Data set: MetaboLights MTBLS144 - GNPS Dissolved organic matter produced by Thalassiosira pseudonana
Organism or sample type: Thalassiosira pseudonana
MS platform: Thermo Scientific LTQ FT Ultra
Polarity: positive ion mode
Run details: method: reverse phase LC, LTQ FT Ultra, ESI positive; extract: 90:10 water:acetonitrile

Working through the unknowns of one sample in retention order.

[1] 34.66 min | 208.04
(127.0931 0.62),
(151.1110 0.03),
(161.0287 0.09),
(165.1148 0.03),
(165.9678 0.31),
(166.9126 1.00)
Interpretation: Reads as inorganic or metal-containing ion. A better scan would help confirm this.

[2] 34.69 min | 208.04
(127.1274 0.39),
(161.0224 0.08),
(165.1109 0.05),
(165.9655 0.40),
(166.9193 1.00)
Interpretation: Reads as inorganic or metal-containing ion. A better scan would help confirm this.

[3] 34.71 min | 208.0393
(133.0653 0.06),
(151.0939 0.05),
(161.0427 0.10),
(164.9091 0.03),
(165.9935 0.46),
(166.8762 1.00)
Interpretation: Reads as inorganic or metal-containing ion. A better scan would help confirm this.

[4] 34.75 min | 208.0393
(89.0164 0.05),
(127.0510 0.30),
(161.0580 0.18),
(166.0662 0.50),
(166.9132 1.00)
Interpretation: Reads as inorganic or metal-containing ion. A better scan would help confirm this.
